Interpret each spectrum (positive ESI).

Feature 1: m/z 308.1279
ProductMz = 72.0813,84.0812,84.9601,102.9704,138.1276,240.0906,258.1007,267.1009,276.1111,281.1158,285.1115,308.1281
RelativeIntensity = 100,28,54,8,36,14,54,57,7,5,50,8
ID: Fragments with one fitting formula: 138.1276 C9H16N+, 84.0812 C5H10N+, 72.0813 C4H10N+. No confident formula. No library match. RT 3.4 min.

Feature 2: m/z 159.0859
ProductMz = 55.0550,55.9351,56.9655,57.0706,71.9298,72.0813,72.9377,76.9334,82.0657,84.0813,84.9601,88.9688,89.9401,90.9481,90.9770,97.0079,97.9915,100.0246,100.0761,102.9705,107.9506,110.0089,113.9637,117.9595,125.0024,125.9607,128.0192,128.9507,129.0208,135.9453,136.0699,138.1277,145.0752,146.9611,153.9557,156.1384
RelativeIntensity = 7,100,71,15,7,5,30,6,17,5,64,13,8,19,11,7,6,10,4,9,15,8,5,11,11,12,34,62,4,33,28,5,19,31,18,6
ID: Fragments with one fitting formula: 57.0706 C4H9+, 55.0550 C4H7+. No confident formula. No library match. RT 3.4 min.

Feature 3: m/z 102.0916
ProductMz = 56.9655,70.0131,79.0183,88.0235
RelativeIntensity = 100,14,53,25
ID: Ion formula probably C5H12NO+. The call may need more than this one scan. Much of the strong signal is not assigned to this ion. RT 3.4 min.

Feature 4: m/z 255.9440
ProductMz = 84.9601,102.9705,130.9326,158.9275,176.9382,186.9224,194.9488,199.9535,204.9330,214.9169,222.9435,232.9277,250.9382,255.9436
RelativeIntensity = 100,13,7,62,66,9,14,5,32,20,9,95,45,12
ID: Likely inorganic or metal-containing ion. RT 3.4 min.

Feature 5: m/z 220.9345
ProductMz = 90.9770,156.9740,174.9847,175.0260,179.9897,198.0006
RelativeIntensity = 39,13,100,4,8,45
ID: Likely inorganic or metal-containing ion. RT 3.5 min.

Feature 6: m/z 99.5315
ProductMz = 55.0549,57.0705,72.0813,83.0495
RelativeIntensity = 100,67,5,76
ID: No confident formula. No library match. RT 3.5 min.

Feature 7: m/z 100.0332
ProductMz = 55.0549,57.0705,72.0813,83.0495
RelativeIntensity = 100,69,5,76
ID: Fragments with one fitting formula: 55.0549 C4H7+. No confident formula. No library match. RT 3.5 min.

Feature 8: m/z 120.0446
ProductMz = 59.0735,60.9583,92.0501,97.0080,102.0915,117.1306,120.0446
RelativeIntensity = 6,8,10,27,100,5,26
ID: Ion formula probably C7H6NO+. The call may need more than this one scan. RT 3.5 min.

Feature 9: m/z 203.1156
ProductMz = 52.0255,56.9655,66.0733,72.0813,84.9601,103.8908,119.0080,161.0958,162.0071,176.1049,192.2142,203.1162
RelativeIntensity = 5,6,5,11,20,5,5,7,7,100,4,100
ann = -,-,-,C4H10N+,-,-,-,-,-,C9H15NNaO+ (HCN lost),-,precursor
ID: Ion formula probably C10H16N2NaO+. RT 3.5 min.

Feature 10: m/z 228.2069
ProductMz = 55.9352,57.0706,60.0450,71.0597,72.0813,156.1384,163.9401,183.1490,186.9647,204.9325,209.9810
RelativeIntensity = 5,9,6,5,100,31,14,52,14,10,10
ann = -,C4H9+,C2H6NO+,C3H7N2+,C4H10N+,C9H18NO+ (C3H8N2 lost),-,C10H19N2O+ (C2H7N lost),-,-,-
ID: Ion formula probably C12H26N3O+. The call may need more than this one scan. RT 3.5 min.

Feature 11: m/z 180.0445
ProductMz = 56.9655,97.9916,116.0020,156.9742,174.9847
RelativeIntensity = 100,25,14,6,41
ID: Likely calcium adduct ion: CaC6H10N3O+. RT 3.5 min.

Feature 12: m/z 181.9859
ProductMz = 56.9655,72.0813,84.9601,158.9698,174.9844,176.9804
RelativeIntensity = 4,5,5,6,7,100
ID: Likely inorganic or metal-containing ion. RT 3.5 min.

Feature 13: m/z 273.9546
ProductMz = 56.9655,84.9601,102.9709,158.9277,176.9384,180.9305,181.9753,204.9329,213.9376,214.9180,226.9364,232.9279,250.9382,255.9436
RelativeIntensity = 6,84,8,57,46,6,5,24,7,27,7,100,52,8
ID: Likely inorganic or metal-containing ion. RT 3.5 min.

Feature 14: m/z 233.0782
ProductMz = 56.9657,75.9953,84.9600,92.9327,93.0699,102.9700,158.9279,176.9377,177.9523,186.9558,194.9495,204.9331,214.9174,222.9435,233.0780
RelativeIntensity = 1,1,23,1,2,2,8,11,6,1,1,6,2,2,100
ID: Likely inorganic or metal-containing ion. RT 3.5 min.

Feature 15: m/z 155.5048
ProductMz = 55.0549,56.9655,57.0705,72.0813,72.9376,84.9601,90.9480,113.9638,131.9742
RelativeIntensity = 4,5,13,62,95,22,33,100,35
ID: Likely inorganic or metal-containing ion. A better scan would help confirm this. RT 3.6 min.

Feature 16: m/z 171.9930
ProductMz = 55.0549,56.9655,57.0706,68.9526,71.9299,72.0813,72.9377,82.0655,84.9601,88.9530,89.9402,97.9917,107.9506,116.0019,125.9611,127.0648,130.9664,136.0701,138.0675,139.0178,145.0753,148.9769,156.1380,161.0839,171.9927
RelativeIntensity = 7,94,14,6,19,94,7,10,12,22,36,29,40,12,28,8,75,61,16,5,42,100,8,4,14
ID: Likely iron adduct ion: FeC4H8N2O2+. RT 3.6 min.

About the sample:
Acquired on: Q Exactive Plus
Preparation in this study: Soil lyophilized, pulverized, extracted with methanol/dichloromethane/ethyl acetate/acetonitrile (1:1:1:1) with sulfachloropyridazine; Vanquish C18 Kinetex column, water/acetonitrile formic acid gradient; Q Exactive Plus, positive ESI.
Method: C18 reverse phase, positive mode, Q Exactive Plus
State: OK
Material: backyard soil
Setting: city: Binger
Extract: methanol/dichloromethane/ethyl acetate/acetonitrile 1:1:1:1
Data set: Universtiy of Oklahoma USA soils 2019
Keywords: soil, citizen science
